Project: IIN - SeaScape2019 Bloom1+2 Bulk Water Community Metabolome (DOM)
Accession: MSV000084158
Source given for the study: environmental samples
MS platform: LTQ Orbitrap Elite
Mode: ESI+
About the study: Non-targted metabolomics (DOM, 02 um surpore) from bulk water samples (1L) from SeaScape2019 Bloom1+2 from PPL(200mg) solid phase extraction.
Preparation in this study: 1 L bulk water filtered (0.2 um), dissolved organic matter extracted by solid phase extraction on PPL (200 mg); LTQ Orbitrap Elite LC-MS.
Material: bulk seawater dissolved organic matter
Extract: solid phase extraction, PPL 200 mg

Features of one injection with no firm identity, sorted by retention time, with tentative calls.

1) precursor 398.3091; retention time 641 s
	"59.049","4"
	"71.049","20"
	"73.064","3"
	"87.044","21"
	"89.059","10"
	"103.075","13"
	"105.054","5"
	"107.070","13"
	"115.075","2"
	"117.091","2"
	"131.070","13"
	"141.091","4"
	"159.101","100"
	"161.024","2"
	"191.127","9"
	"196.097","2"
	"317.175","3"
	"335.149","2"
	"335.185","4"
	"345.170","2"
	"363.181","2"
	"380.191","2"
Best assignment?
Tentative composition C19H44NO7+.

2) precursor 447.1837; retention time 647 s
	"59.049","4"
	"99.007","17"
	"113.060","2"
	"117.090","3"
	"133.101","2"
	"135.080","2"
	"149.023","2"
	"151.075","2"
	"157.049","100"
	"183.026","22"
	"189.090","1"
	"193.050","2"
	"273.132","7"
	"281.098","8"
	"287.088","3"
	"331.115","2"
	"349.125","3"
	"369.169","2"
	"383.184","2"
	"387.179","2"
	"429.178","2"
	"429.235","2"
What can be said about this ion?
Likely formula C20H30O11 ([M+H]+, ion C20H31O11+). Class: Carboxylic acids and derivatives. This ion alone may not settle the call.

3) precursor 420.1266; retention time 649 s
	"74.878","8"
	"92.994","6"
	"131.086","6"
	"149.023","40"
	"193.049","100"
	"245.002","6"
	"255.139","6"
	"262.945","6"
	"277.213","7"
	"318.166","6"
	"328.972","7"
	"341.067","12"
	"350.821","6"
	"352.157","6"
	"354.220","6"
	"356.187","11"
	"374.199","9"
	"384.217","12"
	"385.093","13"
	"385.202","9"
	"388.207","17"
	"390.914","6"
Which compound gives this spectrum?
Tentative composition C20H22NO9+. This ion alone may not settle the call.

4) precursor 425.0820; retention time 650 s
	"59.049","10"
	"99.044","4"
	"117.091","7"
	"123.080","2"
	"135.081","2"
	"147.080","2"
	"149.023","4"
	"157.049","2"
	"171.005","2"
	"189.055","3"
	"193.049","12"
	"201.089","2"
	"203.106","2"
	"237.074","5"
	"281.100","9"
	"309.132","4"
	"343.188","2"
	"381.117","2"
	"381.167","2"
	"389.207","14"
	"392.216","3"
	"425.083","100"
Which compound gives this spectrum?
Likely formula C20H18O9 ([M+Na]+, ion C20H18NaO9+). This ion alone may not settle the call.

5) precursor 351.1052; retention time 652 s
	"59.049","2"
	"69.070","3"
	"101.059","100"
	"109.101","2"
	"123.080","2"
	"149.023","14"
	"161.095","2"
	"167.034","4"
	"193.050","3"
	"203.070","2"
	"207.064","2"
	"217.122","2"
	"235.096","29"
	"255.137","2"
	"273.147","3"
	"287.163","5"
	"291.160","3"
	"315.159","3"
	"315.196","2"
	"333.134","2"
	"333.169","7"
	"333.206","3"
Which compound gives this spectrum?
Tentative composition C17H19O8+.

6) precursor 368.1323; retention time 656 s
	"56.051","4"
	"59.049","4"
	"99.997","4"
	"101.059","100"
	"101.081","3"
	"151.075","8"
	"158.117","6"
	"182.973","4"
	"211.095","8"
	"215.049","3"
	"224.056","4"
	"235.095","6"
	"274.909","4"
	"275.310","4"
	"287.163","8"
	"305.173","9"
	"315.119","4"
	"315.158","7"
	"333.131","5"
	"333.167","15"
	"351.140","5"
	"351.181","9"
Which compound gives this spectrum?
Fragments with one fitting formula: 158.117 C8H16NO2+, 101.059 C5H9O2+.

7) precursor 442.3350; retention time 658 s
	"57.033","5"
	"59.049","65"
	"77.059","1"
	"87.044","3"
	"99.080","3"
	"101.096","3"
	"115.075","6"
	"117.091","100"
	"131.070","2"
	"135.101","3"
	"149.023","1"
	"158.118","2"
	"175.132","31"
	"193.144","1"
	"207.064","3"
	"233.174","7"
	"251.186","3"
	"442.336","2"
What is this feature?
[M+NH4]+ of C21H44O8, probably PPG (7), CC(O)COC(C)COC(C)COC(C)COC(C)COC(C)COC(C)CO. Class: Organooxygen compounds.
Chance of each structure for C21H44O8 [M+NH4]+: PPG (7), CC(O)COC(C)COC(C)COC(C)COC(C)COC(C)COC(C)CO: 85%; CC(O)COCC(C)OCC(C)OCC(C)OCC(C)OCC(C)OCC(C)O: 3%; other: 12%

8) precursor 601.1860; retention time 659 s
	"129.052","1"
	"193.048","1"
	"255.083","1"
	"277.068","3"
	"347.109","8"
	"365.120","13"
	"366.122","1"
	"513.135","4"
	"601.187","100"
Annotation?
[M+Na]+ of C28H34O13, probably O=C(OCCOCCO)c1ccccc1C(=O)OCCOCCOC(=O)c1ccccc1C(=O)OCCOCCO. Class: Carboxylic acids and derivatives.
Chance of each structure for C28H34O13 [M+Na]+: O=C(OCCOCCO)c1ccccc1C(=O)OCCOCCOC(=O)c1ccccc1C(=O)OCCOCCO: 72%; other: 28%

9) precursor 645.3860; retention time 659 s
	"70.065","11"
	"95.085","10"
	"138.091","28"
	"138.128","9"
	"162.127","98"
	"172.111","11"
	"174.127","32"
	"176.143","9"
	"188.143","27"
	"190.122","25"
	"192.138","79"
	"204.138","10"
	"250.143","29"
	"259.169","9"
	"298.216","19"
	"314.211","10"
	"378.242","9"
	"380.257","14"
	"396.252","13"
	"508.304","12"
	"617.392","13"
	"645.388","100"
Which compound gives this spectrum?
Precursor loses CO to 617.392. Fragments with one fitting formula: 174.127 C12H16N+, 172.111 C12H14N+, 162.127 C11H16N+, 138.128 C9H16N+, 138.091 C8H12NO+, 95.085 C7H11+, 70.065 C4H8N+. Ranked ion formulas (unconfirmed): C39H53N2O6+, score 0.67. If right, neutral C39H52N2O6, [M+H]+.

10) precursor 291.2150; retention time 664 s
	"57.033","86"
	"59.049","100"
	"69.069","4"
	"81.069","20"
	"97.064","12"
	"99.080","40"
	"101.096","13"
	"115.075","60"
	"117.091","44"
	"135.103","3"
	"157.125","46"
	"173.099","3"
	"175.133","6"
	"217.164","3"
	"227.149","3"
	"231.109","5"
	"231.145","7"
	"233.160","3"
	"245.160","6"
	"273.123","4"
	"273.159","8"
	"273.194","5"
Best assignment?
Tentatively C=CCOCC(C)OCC(C)OCC(C)OCC(C)O or a related isomer (C15H30O5, [M+H]+).
Chance of each structure for C15H30O5 [M+H]+: C=CCOCC(C)OCC(C)OCC(C)OCC(C)O: 40%; 2-[2-[2-(2-prop-2-enoxypropoxy)propoxy]propoxy]propan-1-ol, C=CCOC(C)COC(C)COC(C)COC(C)CO: 18%; other: 42%

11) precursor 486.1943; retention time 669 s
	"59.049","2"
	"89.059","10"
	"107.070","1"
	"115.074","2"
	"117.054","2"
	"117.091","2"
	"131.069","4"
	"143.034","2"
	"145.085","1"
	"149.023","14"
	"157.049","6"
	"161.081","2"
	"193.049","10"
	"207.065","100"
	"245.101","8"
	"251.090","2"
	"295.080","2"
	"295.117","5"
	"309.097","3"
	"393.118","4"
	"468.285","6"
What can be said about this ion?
Likely formula C22H28O11 ([M+NH4]+, ion C22H32NO11+).

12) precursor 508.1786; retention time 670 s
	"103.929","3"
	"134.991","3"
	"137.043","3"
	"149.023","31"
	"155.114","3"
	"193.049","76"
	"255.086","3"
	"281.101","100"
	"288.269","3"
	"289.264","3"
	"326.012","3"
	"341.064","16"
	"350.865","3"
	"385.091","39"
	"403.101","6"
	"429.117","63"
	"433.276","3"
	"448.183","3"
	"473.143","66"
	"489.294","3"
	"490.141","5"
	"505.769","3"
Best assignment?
Precursor loses H2O + NH3 to 473.143. Tentatively O=C(OCCO)c1ccc(C(=O)OCCOC(=O)c2ccc(C(=O)OCCOCCO)cc2)cc1 or a related isomer (C24H26O11, [M+NH4]+).
Chance of each structure for C24H26O11 [M+NH4]+: O=C(OCCO)c1ccc(C(=O)OCCOC(=O)c2ccc(C(=O)OCCOCCO)cc2)cc1: 14%; other: 86%

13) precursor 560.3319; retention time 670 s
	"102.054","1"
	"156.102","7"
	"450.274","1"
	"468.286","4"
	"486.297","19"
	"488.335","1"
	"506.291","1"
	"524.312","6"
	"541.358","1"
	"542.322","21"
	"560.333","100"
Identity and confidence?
Precursor loses H2O to 542.322, 2 H2O to 524.312. Fragments with one fitting formula: 156.102 C8H14NO2+. Ranked ion formulas (unconfirmed): C28H51NO8P+, score 0.77; C33H47NNaO5+, score 0.15. If right, neutral C28H50NO8P, [M+H]+.

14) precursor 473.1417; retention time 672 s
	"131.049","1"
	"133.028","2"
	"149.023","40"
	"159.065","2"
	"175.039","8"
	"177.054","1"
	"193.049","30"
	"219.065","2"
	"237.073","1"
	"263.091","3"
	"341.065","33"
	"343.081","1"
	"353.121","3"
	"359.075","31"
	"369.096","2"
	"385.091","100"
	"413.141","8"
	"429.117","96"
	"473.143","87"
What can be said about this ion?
Tentatively O=C1OCCOCCOC(=O)c2cccc(c2)C(=O)OCCOCCOC(=O)c2cccc1c2 or a related isomer (C24H24O10, [M+H]+). Class: Carboxylic acids and derivatives.
Chance of each structure for C24H24O10 [M+H]+: O=C1OCCOCCOC(=O)c2ccc(cc2)C(=O)OCCOCCOC(=O)c2ccc1cc2: 30%; O=C1OCCOCCOC(=O)c2cccc(c2)C(=O)OCCOCCOC(=O)c2cccc1c2: 10%; O=C1OCCOCCOC(=O)c2ccccc2C(=O)OCCOCCOC(=O)c2ccccc21: 5%; other: 55%

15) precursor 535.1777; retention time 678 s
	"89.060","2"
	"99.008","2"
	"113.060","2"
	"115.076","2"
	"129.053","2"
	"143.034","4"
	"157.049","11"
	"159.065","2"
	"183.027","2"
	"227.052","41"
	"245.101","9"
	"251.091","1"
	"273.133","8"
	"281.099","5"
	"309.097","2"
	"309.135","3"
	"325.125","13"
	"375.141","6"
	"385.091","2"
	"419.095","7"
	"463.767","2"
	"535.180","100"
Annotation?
Tentative composition C24H32NaO12+.

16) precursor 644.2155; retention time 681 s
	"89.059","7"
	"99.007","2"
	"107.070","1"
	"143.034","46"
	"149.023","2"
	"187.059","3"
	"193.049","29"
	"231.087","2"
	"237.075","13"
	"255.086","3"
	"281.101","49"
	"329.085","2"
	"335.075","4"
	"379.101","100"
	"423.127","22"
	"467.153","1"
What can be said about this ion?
Tentatively O=C(O)C=CC(=O)OCCOCCOCCOC(=O)c1ccc(C(=O)OCCOCCOCCOC(=O)C=CC(=O)O)cc1 or a related isomer (C28H34O16, [M+NH4]+). Class: Carboxylic acids and derivatives.

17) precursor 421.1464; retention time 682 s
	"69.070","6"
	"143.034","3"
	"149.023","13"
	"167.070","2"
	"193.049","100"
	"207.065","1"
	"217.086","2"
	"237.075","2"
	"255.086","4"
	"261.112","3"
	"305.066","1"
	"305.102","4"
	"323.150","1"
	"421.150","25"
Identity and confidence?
Tentative composition C21H25O9+.

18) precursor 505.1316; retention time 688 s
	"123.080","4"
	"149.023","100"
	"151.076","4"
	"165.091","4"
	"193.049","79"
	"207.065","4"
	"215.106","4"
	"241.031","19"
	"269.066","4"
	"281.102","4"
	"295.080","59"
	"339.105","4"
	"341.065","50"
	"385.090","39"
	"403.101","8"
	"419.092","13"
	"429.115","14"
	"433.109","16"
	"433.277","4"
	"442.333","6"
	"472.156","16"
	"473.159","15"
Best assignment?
Tentative composition C24H25O12+.

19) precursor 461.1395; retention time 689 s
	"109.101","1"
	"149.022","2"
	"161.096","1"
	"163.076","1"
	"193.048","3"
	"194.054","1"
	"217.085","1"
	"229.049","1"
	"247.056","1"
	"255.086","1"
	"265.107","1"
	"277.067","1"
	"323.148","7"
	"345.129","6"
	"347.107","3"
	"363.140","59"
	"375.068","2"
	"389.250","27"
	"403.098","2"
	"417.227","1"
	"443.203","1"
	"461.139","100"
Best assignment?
Likely formula C21H26O10 ([M+Na]+, ion C21H26NaO10+).

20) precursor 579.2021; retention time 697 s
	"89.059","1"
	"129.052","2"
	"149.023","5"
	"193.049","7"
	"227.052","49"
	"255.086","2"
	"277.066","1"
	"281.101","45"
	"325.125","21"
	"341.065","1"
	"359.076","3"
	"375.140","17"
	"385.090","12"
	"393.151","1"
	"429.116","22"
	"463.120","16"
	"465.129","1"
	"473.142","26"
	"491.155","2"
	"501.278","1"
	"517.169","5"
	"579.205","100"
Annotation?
Likely formula C26H36O13 ([M+Na]+, ion C26H36NaO13+). This scan alone may not settle the call.

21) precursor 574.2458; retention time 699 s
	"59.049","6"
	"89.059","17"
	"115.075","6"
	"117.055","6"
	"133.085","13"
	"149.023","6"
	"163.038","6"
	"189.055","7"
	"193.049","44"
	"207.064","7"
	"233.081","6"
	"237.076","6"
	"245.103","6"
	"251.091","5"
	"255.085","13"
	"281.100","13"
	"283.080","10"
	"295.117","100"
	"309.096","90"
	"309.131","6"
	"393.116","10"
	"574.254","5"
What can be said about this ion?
Likely formula C26H36O13 ([M+NH4]+, ion C26H40NO13+).

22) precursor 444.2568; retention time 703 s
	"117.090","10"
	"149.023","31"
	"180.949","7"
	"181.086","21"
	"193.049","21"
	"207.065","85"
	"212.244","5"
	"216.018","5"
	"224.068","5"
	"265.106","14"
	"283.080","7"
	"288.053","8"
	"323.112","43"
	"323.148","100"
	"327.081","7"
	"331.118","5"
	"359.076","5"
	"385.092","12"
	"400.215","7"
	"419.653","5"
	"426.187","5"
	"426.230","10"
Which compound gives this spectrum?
The ion is C22H38NO8+. This scan alone may not settle the call.
